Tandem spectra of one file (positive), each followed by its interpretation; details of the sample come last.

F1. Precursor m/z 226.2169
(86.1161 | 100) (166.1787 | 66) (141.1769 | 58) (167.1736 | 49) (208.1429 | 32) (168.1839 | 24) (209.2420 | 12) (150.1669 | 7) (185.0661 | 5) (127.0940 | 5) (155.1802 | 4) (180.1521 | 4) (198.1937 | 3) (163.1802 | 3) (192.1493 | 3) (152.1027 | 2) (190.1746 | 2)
Ion formula probably C14H28NO+. A better scan would help confirm this. Some main peaks are unassigned, so the spectrum may be mixed. tR 23.1 min.

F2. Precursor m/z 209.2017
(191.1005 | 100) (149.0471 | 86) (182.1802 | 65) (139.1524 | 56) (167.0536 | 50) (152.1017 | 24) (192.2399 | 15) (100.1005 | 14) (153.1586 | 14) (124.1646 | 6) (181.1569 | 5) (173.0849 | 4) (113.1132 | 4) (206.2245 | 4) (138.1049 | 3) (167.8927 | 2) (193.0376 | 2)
Composition C13H25N2+; not identified further. A better scan would help confirm this. Some main peaks are unassigned, so the spectrum may be mixed. tR 22.3 min.

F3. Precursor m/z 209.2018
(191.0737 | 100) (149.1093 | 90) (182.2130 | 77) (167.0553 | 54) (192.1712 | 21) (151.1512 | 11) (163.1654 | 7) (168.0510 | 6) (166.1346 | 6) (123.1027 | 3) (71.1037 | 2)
Ion formula probably C13H25N2+. A better scan would help confirm this. Some main peaks are unassigned, so the spectrum may be mixed. tR 21.6 min.

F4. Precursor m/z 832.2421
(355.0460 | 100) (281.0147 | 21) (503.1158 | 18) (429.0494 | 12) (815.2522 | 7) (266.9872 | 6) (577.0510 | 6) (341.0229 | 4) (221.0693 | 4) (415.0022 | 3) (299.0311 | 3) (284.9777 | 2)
Reads as siloxane background ion. A better scan would help confirm this. (p = 0.93). tR 23.5 min.

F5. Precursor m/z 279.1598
(149.0238 | 100)(C8H5O3+) (279.1568 | 4)(C16H23O4+ precursor)
Likely formula C16H22O4 ([M+H]+, ion C16H23O4+). Class: Benzene and substituted derivatives. (p = 0.84). tR 21.2 min.
Structure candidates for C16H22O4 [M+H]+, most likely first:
- Diisobutyl phthalate, CC(C)COC(=O)c1ccccc1C(=O)OCC(C)C (0.26)
- Octyl hydrogen phthalate, CCCCCCCCOC(=O)c1ccccc1C(=O)O (0.06)
- Dibutyl phthalate, CCCCOC(=O)c1ccccc1C(=O)OCCCC (0.05)
- not listed (0.63)

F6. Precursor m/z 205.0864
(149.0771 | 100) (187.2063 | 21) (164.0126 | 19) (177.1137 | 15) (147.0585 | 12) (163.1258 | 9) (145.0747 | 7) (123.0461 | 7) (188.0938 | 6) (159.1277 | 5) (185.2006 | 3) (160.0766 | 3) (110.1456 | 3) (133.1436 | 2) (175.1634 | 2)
Ion formula probably C12H13O3+. A better scan would help confirm this. Some main peaks are unassigned, so the spectrum may be mixed. tR 21.7 min.

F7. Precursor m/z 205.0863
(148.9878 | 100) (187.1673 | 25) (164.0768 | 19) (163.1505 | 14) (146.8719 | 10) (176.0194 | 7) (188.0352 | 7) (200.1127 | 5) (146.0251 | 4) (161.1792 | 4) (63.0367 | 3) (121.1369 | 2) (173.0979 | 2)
Ion formula probably C12H13O3+. A better scan would help confirm this. Some main peaks are unassigned, so the spectrum may be mixed. tR 22.5 min.

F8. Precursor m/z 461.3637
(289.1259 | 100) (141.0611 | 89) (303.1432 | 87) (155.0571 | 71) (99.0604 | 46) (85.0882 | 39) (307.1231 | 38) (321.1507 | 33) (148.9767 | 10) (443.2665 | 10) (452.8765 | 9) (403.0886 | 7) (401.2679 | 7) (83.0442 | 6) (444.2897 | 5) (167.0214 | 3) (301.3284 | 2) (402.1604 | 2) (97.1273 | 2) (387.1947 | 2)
Ion formula probably C29H49O4+. A better scan would help confirm this. Some main peaks are unassigned, so the spectrum may be mixed. tR 24.2 min.

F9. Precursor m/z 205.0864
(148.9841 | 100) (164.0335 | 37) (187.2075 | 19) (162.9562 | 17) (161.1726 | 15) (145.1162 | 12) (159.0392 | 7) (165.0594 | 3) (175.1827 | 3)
Ion formula probably C12H13O3+. A better scan would help confirm this. Some main peaks are unassigned, so the spectrum may be mixed. tR 22.9 min.

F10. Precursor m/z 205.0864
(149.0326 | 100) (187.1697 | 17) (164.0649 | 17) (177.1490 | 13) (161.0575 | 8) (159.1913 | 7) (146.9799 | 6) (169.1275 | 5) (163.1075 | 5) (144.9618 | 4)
Composition C12H13O3+; not identified further. A better scan would help confirm this. Some main peaks are unassigned, so the spectrum may be mixed. tR 23.6 min.

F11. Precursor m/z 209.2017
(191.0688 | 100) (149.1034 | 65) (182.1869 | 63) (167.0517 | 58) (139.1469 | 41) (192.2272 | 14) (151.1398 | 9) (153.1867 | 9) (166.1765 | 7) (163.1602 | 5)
Composition C13H25N2+; not identified further. A better scan would help confirm this. Some main peaks are unassigned, so the spectrum may be mixed. tR 22.9 min.

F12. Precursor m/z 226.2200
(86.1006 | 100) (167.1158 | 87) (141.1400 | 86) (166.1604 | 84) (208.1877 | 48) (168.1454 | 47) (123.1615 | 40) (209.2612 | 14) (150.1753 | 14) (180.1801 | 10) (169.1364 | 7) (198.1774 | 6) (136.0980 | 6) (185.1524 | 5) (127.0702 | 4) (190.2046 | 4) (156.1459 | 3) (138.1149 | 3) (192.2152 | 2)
No annotation. tR 22.6 min.

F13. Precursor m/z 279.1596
(149.0238 | 100)(C8H5O3+) (279.1574 | 4)(C16H23O4+ precursor)
Likely formula C16H22O4 ([M+H]+, ion C16H23O4+). Class: Benzene and substituted derivatives. (p = 0.83). tR 24.2 min.
Structure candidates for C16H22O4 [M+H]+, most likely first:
- Octyl hydrogen phthalate, CCCCCCCCOC(=O)c1ccccc1C(=O)O (0.25)
- Diisobutyl phthalate, CC(C)COC(=O)c1ccccc1C(=O)OCC(C)C (0.06)
- Dibutyl phthalate, CCCCOC(=O)c1ccccc1C(=O)OCCCC (0.05)
- not listed (0.64)

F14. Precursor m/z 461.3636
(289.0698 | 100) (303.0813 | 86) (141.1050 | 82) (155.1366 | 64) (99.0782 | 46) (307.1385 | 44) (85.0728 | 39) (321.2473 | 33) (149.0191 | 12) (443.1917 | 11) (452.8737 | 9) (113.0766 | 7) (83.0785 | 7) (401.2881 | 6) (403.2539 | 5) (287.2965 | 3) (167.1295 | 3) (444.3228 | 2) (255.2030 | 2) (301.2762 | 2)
Composition C29H49O4+; not identified further. A better scan would help confirm this. Some main peaks are unassigned, so the spectrum may be mixed. tR 21.9 min.

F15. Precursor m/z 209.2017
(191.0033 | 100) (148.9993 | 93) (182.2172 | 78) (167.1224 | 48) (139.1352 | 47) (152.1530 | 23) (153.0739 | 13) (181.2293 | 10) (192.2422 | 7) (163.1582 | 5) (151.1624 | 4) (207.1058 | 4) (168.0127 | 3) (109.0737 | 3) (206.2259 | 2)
Composition C13H25N2+; not identified further. A better scan would help confirm this. Some main peaks are unassigned, so the spectrum may be mixed. tR 24.2 min.

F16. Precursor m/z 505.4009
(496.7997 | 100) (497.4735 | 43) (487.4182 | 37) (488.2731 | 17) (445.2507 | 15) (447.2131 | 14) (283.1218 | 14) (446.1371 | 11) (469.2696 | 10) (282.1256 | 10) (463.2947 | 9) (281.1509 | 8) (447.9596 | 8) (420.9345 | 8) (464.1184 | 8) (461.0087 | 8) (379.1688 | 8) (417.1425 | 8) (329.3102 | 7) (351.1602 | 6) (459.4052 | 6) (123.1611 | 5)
Ion formula probably C30H53N2O4+. A better scan would help confirm this. Some main peaks are unassigned, so the spectrum may be mixed. tR 23.3 min.

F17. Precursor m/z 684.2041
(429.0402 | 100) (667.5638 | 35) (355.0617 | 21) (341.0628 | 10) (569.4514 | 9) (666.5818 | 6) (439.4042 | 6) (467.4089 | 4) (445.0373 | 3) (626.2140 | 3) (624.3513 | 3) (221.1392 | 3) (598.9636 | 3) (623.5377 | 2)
Reads as siloxane background ion. A better scan would help confirm this. (p = 0.93). tR 21.8 min.

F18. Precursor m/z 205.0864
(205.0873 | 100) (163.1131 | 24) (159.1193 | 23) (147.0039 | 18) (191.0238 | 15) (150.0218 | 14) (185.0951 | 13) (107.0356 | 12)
Ion formula probably C12H13O3+. A better scan would help confirm this. tR 24.4 min.

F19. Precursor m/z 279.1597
(149.0239 | 100)(C8H5O3+)
Likely formula C16H22O4 ([M+H]+, ion C16H23O4+). Class: Benzene and substituted derivatives. (p = 0.83). tR 23.5 min.
Structure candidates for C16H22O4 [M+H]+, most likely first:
- Dibutyl phthalate, CCCCOC(=O)c1ccccc1C(=O)OCCCC (0.26)
- Diisobutyl phthalate, CC(C)COC(=O)c1ccccc1C(=O)OCC(C)C (0.06)
- Octyl hydrogen phthalate, CCCCCCCCOC(=O)c1ccccc1C(=O)O (0.06)
- not listed (0.62)

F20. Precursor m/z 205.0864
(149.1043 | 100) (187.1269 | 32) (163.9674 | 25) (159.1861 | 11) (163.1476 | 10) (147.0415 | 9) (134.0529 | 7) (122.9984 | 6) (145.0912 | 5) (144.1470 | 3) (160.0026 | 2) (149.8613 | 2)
Ion formula probably C12H13O3+. A better scan would help confirm this. Some main peaks are unassigned, so the spectrum may be mixed. tR 21.1 min.

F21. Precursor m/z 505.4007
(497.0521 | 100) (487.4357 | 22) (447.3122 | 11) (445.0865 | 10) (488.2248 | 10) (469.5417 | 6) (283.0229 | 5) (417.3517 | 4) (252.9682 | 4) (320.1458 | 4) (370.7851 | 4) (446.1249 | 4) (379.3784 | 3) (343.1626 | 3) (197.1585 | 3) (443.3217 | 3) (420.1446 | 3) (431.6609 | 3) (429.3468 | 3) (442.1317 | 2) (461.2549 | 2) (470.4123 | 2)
Ion formula probably C30H53N2O4+. A better scan would help confirm this. Some main peaks are unassigned, so the spectrum may be mixed. tR 22.7 min.

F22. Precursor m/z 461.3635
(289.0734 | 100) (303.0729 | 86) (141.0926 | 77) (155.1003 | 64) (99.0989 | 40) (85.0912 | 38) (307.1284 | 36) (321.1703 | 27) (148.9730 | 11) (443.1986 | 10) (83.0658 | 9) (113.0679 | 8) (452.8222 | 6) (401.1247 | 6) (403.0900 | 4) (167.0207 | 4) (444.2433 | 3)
Ion formula probably C29H49O4+. A better scan would help confirm this. Some main peaks are unassigned, so the spectrum may be mixed. tR 22.6 min.

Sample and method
Acquired on: LTQ Velos ETD
Run type: blank
Method: LC-MS/MS lipidomics, positive mode
Project: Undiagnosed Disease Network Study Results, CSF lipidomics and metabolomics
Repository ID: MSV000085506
